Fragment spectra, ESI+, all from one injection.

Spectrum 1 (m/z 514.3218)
89.0592 6 C4H9O2+
133.0855 6 C6H13O3+
215.1270 100 C11H19O4+
259.1526 20 C13H23O5+
303.1789 17
347.2061 6
514.3159 3 C23H48NO11+ (precursor)
Interpretation: Ion C23H48NO11+, likely [M+NH4]+ of C23H44O11; structure open. Confidence 0.88. RT = 350 s.
Possible structures for C23H44O11 [M+NH4]+ (probability): O=C(O)CCCCCCCC(=O)OCCOCCOCCOCCOCCOCCOCCO (in silico), p=15% | O=C(CCCCCCCC(=O)OCCOCCOCCOCCO)OCCOCCOCCO (in silico), p=7% | something else, p=78%

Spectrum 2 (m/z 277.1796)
235.1688 56 C15H23O2+
236.1721 6
277.1792 100 C17H25O3+ (precursor)
Interpretation: Ion C17H25O3+, likely [M+H]+ of C17H24O3; structure open. Confidence 0.73. RT = 571 s.
Possible structures for C17H24O3 [M+H]+ (probability): (3,6-ditert-butyl-2-formylphenyl) acetate, CC(=O)Oc1c(C(C)(C)C)ccc(C(C)(C)C)c1C=O, p=9% | (2,6-ditert-butyl-4-formylphenyl) acetate, CC(=O)Oc1c(C(C)(C)C)cc(C=O)cc1C(C)(C)C, p=4% | CC(=O)OC=C1C=C(C(C)(C)C)C(=O)C(C(C)(C)C)=C1, p=3% | something else, p=84%

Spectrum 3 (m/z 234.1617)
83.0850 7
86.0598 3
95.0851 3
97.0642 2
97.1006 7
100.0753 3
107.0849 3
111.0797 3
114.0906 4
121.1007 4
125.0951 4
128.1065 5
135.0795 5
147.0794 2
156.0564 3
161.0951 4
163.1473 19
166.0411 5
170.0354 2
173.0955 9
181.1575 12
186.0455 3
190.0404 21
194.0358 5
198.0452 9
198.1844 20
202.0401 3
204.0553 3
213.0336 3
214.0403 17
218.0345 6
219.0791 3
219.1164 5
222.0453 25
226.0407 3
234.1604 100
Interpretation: Ion formula probably C12H25ClNO+. RT = 523 s

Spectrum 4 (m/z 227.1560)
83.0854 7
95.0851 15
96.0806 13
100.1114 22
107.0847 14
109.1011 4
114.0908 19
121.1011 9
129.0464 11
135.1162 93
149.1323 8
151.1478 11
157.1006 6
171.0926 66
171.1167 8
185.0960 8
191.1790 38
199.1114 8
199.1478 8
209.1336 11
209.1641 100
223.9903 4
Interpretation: Neutral losses: HCl to 191.1790, C4H8 to 171.0926. Low-mass fragments fit 151.1478 C11H19+, 135.1162 C10H15+, 121.1011 C9H13+, 107.0847 C8H11+, 100.1114 C6H14N+, 96.0806 C6H10N+, 95.0851 C7H11+, 83.0854 C6H11+. RT = 602 s

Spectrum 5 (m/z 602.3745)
64.0182 8
72.0485 10
114.1562 6
171.8851 8
173.9919 7
187.2059 11
213.0078 7
215.1268 100 C11H19O4+
259.1528 19 C13H23O5+
270.1846 8 C18H24NO+
282.9117 7
303.1772 8
424.2094 7
441.2399 6
461.1918 7
472.1926 7
535.0036 8
Interpretation: Ion C27H56NO13+, likely [M+NH4]+ of C27H52O13; structure open. A better scan would help confirm this. Confidence 0.92. RT = 362 s.
Possible structures for C27H52O13 [M+NH4]+ (probability): O=C(O)CCCCCCCC(=O)OCCOCCOCCOCCOCCOCCOCCOCCOCCO (in silico), p=13% | O=C(CCCCCCCC(=O)OCCOCCOCCOCCOCCO)OCCOCCOCCOCCO (in silico), p=6% | something else, p=81%

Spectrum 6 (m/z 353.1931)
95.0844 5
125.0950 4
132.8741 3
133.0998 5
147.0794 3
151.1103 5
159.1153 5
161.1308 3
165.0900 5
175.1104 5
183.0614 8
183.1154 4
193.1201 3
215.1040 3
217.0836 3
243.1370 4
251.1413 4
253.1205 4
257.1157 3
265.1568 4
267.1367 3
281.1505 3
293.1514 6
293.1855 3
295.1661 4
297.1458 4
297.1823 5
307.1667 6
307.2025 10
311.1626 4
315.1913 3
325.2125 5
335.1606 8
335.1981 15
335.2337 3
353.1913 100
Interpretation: Low-mass fragments fit 125.0950 C8H13O+. RT = 537 s

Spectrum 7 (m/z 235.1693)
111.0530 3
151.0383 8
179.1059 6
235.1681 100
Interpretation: The ion is C15H23O2+. A better scan would help confirm this. RT = 575 s

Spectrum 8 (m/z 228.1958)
71.0851 15 C5H11+
81.0693 17 C6H9+
95.0849 51 C7H11+
97.1005 16 C7H13+
98.0231 53
109.1004 53 C8H13+
133.0997 21 C10H13+
147.1152 17 C11H15+
175.1473 74 C13H19+
193.1570 36 C13H21O+
210.1486 69
210.1666 20
210.1841 100 C13H24NO+
211.1677 15 C13H23O2+
226.0766 35
Interpretation: Ion C13H26NO2+, likely [M+H]+ of C13H25NO2; structure open. Confidence 0.82. RT = 495 s.
Possible structures for C13H25NO2 [M+H]+ (probability): 13-aminotridec-8-enoic acid, NCCCCC=CCCCCCCC(=O)O, p=32% | something else, p=68%

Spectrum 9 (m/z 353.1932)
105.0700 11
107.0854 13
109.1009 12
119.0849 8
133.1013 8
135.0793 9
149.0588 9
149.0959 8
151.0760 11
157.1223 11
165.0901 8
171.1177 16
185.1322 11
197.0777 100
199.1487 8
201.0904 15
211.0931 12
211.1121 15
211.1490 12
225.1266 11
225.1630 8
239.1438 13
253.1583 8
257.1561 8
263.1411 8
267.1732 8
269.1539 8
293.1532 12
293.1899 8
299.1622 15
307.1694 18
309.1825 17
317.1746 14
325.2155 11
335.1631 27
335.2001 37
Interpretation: Ion formula probably C17H30NaO6+. RT = 506 s

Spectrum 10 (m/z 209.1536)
85.0281 1 C4H5O2+
95.0851 1 C7H11+
96.0797 1
107.0847 1 C8H11+
111.0429 1 C6H7O2+
121.1004 1 C9H13+
125.0587 1 C7H9O2+
125.0953 1 C8H13O+
135.0794 1 C9H11O+
135.1160 1 C10H15+
145.1001 1 C11H13+
149.0958 1 C10H13O+
149.1313 1 C11H17+
153.0540 2
153.0905 1 C9H13O2+
153.1264 1 C10H17O+
163.1105 1 C11H15O+
163.1470 1 C12H19+
167.0845 1
167.1418 1 C11H19O+
173.0948 1
181.1007 3
181.1213 2 C11H17O2+
191.1057 2
191.1422 2 C13H19O+
194.1078 2
209.1521 100 C13H21O2+ (precursor)
Interpretation: Ion C13H21O2+, likely [M+H]+ of C13H20O2; structure open. Confidence 0.78. RT = 518 s

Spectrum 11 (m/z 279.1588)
81.0695 4 C6H9+
83.0488 3
95.0850 5 C7H11+
109.1004 7 C8H13+
123.1160 3
135.1164 3
137.1322 3
149.0227 100 C8H5O3+
149.0955 3
159.0799 6 C11H11O+
163.1480 3
167.0329 4
187.1116 3
219.1370 3
223.1109 6
233.1321 3
237.1268 6
237.1773 3
243.1375 5 C16H19O2+
243.1736 4
251.1417 5
261.1252 3
261.2204 4
Interpretation: Ion C16H23O4+, likely [M+H]+ of C16H22O4; structure open. Confidence 1.00. RT = 584 s.
Possible structures for C16H22O4 [M+H]+ (probability): Dibutyl phthalate, CCCCOC(=O)c1ccccc1C(=O)OCCCC, p=30% | Diisobutyl phthalate, CC(C)COC(=O)c1ccccc1C(=O)OCC(C)C, p=7% | Octyl hydrogen phthalate, CCCCCCCCOC(=O)c1ccccc1C(=O)O, p=5% | MEHP, CCCCC(CC)COC(=O)c1ccccc1C(=O)O, p=4% | Di-tert-butyl phthalate, CC(C)(C)OC(=O)c1ccccc1C(=O)OC(C)(C)C, p=4% | something else, p=50%

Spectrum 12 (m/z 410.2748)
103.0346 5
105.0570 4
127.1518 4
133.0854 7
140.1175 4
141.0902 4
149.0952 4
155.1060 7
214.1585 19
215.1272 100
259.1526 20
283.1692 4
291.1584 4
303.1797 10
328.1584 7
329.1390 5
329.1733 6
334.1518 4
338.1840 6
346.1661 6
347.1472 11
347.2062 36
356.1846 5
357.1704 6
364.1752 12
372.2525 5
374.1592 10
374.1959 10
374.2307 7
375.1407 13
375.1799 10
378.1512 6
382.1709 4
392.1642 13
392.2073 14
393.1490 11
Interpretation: Ion formula probably C19H40NO8+. A better scan would help confirm this. RT = 329 s

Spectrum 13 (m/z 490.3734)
104.1064 35 C5H14NO+
132.1012 11 C6H14NO2+
490.3718 100 C26H52NO7+ (precursor)
Interpretation: [M+H]+ of C26H51NO7; probably LDGCC 16:0, CCCCCCCCCCCCCCCC(=O)OCC(O)COC(OCC[N+](C)(C)C)C(=O)[O-] or a near isomer. Confidence 0.84. RT = 553 s.
Possible structures for C26H51NO7 [M+H]+ (probability): LDGCC 16:0, CCCCCCCCCCCCCCCC(=O)OCC(O)COC(OCC[N+](C)(C)C)C(=O)[O-], p=84% | something else, p=16%

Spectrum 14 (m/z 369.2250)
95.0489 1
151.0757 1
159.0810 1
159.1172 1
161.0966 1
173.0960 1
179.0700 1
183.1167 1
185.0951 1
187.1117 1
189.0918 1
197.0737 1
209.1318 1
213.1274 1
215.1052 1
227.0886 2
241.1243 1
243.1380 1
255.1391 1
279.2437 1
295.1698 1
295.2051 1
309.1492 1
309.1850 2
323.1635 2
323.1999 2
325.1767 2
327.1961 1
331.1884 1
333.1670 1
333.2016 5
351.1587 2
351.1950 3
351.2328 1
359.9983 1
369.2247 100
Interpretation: Ion formula probably C18H34NaO6+. A better scan would help confirm this. RT = 468 s

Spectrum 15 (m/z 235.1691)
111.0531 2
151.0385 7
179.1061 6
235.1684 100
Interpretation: Ion formula probably C15H23O2+. RT = 574 s

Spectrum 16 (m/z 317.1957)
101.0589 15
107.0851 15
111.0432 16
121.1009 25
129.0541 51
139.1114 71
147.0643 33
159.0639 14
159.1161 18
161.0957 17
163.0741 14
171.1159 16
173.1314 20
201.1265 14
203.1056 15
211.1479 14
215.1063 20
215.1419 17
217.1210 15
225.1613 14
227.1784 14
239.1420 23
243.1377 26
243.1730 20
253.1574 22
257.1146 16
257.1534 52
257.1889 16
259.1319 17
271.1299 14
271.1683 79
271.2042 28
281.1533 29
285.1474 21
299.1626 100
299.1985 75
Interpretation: The ion is C16H29O6+. Another ion of the same compound would help confirm this. RT = 495 s

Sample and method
Source given for the study: environmental samples
Mass spectrometer: LTQ Orbitrap Elite
Material: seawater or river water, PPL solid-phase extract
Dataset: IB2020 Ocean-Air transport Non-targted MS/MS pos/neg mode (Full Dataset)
